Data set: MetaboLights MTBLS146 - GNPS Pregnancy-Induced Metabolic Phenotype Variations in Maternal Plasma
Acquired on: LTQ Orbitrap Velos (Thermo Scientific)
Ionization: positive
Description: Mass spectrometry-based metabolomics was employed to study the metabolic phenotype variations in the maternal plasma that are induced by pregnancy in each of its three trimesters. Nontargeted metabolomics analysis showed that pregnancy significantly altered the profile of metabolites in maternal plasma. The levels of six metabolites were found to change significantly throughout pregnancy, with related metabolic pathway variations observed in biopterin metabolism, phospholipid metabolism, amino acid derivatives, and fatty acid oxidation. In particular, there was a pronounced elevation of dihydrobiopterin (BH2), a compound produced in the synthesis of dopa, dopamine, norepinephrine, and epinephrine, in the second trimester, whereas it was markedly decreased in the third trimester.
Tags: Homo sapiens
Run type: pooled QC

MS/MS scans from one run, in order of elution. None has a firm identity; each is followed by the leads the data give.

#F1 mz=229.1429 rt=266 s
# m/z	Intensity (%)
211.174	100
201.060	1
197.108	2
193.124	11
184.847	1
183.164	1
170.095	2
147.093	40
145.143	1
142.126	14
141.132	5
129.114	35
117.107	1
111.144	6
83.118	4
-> Composition C12H21O4+; not identified further. This scan alone may not settle the call. Some main peaks are unassigned, so the spectrum may be mixed.

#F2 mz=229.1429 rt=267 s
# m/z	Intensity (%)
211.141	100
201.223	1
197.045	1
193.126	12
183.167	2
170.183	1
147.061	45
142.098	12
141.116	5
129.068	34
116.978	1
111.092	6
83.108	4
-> Tentative composition C12H21O4+. This scan alone may not settle the call. Some main peaks are unassigned, so the spectrum may be mixed.

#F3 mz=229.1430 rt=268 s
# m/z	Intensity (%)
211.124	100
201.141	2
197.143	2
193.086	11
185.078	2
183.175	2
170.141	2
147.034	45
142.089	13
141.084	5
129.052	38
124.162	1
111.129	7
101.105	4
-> Tentative composition C12H21O4+. This scan alone may not settle the call. Some main peaks are unassigned, so the spectrum may be mixed.

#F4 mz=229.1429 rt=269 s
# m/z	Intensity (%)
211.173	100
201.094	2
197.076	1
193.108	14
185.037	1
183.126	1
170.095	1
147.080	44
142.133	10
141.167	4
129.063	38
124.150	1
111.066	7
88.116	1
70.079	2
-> Tentative composition C12H21O4+. This scan alone may not settle the call. Some main peaks are unassigned, so the spectrum may be mixed.

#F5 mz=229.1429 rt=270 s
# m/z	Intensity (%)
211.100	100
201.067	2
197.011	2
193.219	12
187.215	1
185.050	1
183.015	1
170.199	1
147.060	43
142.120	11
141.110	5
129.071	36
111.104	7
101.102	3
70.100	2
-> Composition C12H21O4+; not identified further. This scan alone may not settle the call. Some main peaks are unassigned, so the spectrum may be mixed.

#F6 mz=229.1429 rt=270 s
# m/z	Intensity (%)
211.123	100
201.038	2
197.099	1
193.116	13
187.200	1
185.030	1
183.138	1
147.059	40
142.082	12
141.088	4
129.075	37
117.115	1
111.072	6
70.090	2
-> Composition C12H21O4+; not identified further. This scan alone may not settle the call. Some main peaks are unassigned, so the spectrum may be mixed.

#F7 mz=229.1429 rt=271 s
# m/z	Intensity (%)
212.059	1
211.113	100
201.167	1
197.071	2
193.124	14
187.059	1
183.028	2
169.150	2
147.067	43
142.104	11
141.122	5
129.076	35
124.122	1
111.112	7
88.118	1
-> Composition C12H21O4+; not identified further. This scan alone may not settle the call. Some main peaks are unassigned, so the spectrum may be mixed.

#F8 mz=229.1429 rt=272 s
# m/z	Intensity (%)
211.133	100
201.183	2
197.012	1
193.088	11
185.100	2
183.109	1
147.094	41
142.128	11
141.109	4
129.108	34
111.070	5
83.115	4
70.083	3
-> Tentative composition C12H21O4+. This scan alone may not settle the call.
Fragment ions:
m/z 211.133 C12H19O3+ (loss of H2O)

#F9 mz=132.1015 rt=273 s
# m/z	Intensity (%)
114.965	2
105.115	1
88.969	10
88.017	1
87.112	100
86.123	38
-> Composition C6H14NO2+; not identified further. Some main peaks are unassigned, so the spectrum may be mixed.

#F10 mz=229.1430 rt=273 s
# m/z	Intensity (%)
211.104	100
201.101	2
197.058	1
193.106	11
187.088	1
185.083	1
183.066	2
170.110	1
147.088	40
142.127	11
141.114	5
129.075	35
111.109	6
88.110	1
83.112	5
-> Composition C12H21O4+; not identified further. This scan alone may not settle the call. Some main peaks are unassigned, so the spectrum may be mixed.

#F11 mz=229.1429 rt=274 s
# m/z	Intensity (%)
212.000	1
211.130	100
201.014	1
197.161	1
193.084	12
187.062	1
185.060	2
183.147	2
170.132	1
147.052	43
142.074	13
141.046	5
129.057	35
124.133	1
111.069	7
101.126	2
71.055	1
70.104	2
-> Tentative composition C12H21O4+. This scan alone may not settle the call. Some main peaks are unassigned, so the spectrum may be mixed.

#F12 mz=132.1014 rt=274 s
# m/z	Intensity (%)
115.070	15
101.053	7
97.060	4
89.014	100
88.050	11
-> Tentative composition C6H14NO2+. This scan alone may not settle the call. Some main peaks are unassigned, so the spectrum may be mixed.

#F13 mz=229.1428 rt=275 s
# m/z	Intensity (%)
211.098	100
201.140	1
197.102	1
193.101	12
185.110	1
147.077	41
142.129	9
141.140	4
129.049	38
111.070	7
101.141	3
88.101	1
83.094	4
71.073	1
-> Tentative composition C12H21O4+. This scan alone may not settle the call. Some main peaks are unassigned, so the spectrum may be mixed.

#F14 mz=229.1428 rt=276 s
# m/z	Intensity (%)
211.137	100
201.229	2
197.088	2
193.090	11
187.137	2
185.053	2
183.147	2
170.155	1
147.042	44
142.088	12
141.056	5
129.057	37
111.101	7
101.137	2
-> Tentative composition C12H21O4+. This scan alone may not settle the call. Some main peaks are unassigned, so the spectrum may be mixed.

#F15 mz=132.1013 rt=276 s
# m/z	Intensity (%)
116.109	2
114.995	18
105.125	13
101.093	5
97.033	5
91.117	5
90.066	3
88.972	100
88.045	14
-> Tentative composition C6H14NO2+. This scan alone may not settle the call. Some main peaks are unassigned, so the spectrum may be mixed.

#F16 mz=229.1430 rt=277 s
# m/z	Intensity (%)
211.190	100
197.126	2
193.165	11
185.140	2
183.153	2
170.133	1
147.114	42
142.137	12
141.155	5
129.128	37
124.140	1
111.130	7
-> Tentative composition C12H21O4+. This scan alone may not settle the call. Some main peaks are unassigned, so the spectrum may be mixed.
